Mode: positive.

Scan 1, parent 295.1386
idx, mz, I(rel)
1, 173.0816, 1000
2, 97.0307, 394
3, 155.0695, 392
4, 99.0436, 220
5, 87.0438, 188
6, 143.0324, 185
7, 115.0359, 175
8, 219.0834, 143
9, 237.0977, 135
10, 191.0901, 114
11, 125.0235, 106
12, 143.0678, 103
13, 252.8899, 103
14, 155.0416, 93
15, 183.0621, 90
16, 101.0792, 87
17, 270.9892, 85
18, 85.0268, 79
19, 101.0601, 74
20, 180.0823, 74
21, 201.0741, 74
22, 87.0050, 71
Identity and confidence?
Ion formula probably C12H23O8+. (p = 0.79). RT 0.5 min.
Peak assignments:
87.0438 C4H7O2+
99.0436 C5H7O2+
101.0601 C5H9O2+
125.0235 C6H5O3+
155.0695 C8H11O3+
173.0816 C8H13O4+
191.0901 C8H15O5+
237.0977 C9H17O7+ (loss of C3H6O)
Candidates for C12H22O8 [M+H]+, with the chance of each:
CC(O)COC(C)COC(=O)C(O)(O)CCCC(=O)O (0.38)
CC(CO)OC(=O)C(=C(CO)CO)C(CO)(CO)CO (0.07)
other (0.55)

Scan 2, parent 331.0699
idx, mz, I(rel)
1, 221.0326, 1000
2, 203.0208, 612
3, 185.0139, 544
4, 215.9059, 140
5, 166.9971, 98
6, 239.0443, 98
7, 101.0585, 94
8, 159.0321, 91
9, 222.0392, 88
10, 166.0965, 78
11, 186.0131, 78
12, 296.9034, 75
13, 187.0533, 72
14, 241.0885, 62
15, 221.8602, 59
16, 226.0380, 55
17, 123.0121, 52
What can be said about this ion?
Small ions: 166.0965 C8H12N3O+. Ranked ion formulas (unconfirmed): C11H15N4O6S+ 0.21. RT 1.0 min.

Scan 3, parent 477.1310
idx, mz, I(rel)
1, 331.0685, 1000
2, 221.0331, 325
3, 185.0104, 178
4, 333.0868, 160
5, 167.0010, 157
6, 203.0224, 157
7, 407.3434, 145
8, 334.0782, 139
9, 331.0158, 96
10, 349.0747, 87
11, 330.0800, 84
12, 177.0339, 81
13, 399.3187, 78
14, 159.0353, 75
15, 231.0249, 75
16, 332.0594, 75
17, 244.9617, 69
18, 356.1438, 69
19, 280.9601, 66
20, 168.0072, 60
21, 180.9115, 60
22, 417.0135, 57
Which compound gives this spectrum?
Likely metal adduct ion. A better scan would help confirm this. (p = 0.69). RT 1.0 min.

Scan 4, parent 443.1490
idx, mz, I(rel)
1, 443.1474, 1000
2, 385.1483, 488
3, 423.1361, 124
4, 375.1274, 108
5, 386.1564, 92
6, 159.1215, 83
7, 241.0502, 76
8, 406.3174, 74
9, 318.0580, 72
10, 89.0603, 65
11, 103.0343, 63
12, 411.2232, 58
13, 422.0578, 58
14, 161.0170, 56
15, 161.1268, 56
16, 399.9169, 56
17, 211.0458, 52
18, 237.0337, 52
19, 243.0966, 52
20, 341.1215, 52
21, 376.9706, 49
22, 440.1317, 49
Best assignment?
Small ions: 89.0603 C4H9O2+. RT 2.5 min.

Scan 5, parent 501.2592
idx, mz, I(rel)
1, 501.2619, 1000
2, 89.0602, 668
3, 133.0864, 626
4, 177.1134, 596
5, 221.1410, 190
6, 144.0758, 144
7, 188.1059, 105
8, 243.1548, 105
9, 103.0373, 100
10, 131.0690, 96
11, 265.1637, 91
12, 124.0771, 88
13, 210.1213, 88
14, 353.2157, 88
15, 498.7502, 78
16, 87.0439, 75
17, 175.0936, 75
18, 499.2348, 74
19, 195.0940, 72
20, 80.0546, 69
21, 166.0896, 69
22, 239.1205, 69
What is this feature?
Small ions: 144.0758 C5H10N3O2+, 133.0864 C6H13O3+, 89.0602 C4H9O2+, 87.0439 C4H7O2+. Possible markers: 133.0864 (polyethylene glycol unit), 89.0602 (polyethylene glycol unit). RT 3.4 min.

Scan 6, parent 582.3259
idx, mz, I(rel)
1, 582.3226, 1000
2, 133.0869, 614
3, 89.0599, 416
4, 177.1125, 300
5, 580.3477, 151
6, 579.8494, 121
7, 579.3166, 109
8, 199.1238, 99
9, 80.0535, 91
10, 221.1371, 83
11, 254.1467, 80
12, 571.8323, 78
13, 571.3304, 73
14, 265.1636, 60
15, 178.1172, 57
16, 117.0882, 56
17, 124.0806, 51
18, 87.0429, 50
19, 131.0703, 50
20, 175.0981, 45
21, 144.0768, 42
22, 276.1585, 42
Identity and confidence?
Small ions: 131.0703 C6H11O3+, 89.0599 C4H9O2+. Possible markers: 89.0599 (polyethylene glycol unit). RT 3.5 min.

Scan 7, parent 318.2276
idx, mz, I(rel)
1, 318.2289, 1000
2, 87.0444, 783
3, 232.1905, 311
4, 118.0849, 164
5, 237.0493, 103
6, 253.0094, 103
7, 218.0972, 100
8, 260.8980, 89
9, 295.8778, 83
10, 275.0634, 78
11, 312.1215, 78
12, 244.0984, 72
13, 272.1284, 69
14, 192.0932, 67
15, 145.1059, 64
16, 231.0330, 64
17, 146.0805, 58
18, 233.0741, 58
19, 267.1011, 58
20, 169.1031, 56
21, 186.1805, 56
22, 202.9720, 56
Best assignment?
Ion formula probably C16H32NO5+. (p = 0.58). RT 3.6 min.
Peak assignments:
87.0444 C4H7O2+
146.0805 C6H12NO3+
232.1905 C12H26NO3+ (loss of C4H6O2)
318.2289 precursor

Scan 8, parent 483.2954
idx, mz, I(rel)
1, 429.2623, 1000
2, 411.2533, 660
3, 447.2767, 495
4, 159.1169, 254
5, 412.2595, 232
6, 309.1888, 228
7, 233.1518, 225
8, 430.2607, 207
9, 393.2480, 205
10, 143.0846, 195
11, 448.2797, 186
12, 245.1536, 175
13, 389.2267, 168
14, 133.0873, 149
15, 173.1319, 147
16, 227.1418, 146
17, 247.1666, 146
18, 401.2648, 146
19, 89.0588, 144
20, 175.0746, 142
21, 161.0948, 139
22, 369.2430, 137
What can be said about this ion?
Ion C26H43O8+, likely [M+H]+ of C26H42O8; structure open. A better scan would help confirm this. (p = 0.78). RT 3.6 min.
Peak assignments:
89.0588 C4H9O2+
143.0846 C11H11+
159.1169 C12H15+
161.0948 C11H13O+
173.1319 C13H17+
175.0746 C11H11O2+
227.1418 C16H19O+
233.1518 C15H21O2+
245.1536 C16H21O2+
309.1888 C14H29O7+
369.2430 C24H33O3+
393.2480 C19H37O8+ (loss of C7H6)
411.2533 C26H35O4+ (loss of H8O4)
429.2623 C26H37O5+ (loss of 3 H2O)

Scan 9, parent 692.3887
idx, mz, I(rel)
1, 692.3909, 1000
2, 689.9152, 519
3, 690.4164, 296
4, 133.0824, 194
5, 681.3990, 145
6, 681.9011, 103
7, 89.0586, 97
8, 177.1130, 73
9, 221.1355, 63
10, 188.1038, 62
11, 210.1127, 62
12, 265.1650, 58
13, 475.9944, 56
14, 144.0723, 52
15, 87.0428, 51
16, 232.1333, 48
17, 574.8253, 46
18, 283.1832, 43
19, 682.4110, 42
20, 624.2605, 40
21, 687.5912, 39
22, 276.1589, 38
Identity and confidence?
Small ions: 89.0586 C4H9O2+. Possible markers: 89.0586 (polyethylene glycol unit). RT 3.7 min.

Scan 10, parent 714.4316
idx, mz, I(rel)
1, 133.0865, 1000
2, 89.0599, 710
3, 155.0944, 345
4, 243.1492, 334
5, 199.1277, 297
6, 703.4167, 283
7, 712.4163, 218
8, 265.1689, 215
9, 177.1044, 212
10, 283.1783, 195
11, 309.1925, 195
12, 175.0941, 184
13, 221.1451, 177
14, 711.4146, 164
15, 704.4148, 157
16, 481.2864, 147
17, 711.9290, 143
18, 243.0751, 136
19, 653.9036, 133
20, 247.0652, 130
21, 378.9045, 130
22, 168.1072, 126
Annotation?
Small ions: 133.0865 C6H13O3+, 89.0599 C4H9O2+. Possible markers: 133.0865 (polyethylene glycol unit), 89.0599 (polyethylene glycol unit). RT 3.7 min.

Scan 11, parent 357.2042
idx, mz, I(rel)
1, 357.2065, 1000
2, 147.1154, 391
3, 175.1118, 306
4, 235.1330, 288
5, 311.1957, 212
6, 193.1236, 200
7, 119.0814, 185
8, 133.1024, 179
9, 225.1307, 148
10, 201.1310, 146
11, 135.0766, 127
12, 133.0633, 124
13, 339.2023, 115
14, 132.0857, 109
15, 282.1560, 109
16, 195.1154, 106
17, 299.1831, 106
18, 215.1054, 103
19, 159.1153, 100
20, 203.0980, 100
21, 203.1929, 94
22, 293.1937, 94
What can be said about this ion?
Composition C22H29O4+; not identified further. A better scan would help confirm this. RT 4.2 min.

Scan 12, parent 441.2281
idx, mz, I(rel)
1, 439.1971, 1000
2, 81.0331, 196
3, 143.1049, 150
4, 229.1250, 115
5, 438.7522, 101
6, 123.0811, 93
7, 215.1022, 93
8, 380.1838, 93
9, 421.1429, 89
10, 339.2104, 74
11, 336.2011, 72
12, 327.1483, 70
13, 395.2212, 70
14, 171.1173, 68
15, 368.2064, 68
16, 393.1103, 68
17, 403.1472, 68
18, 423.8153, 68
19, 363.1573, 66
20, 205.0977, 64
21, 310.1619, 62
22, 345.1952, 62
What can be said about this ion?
Ion formula probably C26H33O6+. A better scan would help confirm this. Some main peaks are unassigned, so the spectrum may be mixed. RT 4.2 min.

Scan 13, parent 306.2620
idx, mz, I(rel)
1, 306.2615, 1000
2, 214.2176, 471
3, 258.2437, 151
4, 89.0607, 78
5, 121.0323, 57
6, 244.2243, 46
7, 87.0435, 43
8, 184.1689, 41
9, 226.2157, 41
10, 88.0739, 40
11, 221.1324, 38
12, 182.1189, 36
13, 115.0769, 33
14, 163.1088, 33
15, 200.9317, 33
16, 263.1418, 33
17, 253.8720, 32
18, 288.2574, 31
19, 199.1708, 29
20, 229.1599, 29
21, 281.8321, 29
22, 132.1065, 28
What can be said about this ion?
Ion formula probably C16H36NO4+. A better scan would help confirm this. RT 4.4 min.

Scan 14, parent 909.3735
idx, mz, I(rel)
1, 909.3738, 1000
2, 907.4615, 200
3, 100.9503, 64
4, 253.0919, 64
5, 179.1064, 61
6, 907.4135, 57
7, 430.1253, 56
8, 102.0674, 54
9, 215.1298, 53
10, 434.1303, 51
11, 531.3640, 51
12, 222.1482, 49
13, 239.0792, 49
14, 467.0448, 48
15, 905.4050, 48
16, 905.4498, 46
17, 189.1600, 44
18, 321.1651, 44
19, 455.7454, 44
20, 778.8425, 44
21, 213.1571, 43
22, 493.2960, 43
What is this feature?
No annotation. RT 4.5 min.

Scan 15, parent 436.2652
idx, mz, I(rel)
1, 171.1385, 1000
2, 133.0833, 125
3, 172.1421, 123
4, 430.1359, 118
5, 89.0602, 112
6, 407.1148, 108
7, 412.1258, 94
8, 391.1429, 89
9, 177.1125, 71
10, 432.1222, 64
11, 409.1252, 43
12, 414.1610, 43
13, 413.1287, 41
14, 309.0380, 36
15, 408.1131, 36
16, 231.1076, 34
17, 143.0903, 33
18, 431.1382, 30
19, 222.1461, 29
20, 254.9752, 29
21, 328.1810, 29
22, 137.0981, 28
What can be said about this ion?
Small ions: 171.1385 C10H19O2+, 89.0602 C4H9O2+. RT 5.0 min.

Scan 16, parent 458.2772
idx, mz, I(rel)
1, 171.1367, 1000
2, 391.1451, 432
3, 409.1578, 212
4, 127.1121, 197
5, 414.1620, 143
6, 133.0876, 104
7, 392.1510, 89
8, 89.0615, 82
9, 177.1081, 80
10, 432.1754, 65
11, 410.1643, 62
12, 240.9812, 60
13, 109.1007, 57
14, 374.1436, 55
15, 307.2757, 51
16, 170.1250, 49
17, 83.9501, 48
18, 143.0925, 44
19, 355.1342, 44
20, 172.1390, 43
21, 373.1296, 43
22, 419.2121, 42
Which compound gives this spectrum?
Ion formula probably C20H44NO8S+. The call may need more than this one scan. (p = 0.56). RT 5.1 min.
Peak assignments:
109.1007 C8H13+
127.1121 C8H15O+
171.1367 C10H19O2+
Candidates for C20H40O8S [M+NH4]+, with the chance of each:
CCCCCCCCCCCCOCCOCCOCCOS(=O)(=O)OC(C)=O (in silico) (0.10)
other (0.90)

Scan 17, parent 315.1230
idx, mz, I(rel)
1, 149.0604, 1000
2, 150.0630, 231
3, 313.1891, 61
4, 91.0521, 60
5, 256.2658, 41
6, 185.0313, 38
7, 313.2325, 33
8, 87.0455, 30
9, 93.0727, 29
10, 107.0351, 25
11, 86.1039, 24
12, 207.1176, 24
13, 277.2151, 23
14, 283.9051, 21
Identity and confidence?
Tentatively Diethylene glycol dibenzoate, O=C(OCCOCCOC(=O)c1ccccc1)c1ccccc1 or a related isomer (C18H18O5, [M+H]+). A better scan would help confirm this. (p = 0.55). RT 5.4 min.
Peak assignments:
149.0604 C9H9O2+
Candidates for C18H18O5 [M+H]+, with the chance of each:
Diethylene glycol dibenzoate, O=C(OCCOCCOC(=O)c1ccccc1)c1ccccc1 (0.33)
other (0.67)

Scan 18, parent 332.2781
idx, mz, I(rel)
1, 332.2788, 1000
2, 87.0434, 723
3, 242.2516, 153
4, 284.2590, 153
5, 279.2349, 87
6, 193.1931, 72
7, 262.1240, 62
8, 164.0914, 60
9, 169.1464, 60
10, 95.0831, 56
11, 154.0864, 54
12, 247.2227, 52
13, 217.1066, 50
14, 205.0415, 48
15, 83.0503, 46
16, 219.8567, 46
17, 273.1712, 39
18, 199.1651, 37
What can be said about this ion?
Small ions: 87.0434 C4H7O2+. Ranked ion formulas (unconfirmed): C18H38NO4+ 0.27. RT 5.6 min.

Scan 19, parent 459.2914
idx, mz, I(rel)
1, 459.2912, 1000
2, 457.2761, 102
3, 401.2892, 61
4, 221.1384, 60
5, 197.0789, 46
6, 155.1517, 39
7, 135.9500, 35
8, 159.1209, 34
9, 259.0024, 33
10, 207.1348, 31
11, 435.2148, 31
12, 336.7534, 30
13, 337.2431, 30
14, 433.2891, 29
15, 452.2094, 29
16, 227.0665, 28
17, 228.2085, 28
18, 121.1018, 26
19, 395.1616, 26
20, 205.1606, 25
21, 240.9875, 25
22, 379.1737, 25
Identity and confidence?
Small ions: 121.1018 C9H13+. RT 5.9 min.

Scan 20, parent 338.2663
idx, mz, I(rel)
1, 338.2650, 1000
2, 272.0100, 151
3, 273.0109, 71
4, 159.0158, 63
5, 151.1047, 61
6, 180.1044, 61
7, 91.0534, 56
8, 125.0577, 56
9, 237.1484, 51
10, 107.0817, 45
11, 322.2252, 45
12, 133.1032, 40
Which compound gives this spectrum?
Composition C18H37NNaO3+; not identified further. This ion alone may not settle the call. RT 6.0 min.

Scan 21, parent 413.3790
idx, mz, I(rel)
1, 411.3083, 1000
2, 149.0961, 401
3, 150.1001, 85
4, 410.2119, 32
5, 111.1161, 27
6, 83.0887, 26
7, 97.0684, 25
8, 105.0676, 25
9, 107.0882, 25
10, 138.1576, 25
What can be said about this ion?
Composition C29H49O+; not identified further. A better scan would help confirm this. Some main peaks are unassigned, so the spectrum may be mixed. RT 7.6 min.

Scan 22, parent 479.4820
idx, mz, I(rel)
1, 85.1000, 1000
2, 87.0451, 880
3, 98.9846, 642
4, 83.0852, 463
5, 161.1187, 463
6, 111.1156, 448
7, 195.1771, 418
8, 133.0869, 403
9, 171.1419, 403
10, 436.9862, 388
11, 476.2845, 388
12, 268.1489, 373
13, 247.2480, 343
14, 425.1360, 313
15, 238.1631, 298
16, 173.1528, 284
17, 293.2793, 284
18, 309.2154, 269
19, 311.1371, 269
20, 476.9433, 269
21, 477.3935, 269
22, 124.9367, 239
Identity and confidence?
Small ions: 85.1000 C6H13+, 83.0852 C6H11+. RT 10.2 min.

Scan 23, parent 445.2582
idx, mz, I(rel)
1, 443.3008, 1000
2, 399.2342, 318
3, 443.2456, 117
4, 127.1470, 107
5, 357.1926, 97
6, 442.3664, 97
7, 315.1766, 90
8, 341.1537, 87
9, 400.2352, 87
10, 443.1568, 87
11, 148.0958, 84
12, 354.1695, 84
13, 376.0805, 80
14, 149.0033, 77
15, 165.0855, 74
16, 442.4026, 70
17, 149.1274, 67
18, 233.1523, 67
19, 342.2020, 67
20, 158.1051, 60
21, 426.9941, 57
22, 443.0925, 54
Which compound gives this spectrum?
Small ions: 149.1274 C6H17N2O2+, 148.0958 C6H14NO3+, 127.1470 C9H19+. RT 10.3 min.

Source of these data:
Organism: Homo sapiens
Acquired on: maXis impact HD
Extract: 90% ethanol-water
Method: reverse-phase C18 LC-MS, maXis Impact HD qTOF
Material: stool (fecal swab)
Project: American Gut Phase 1 - Metabolomics
Tags: human, stool, fecal, metabolome
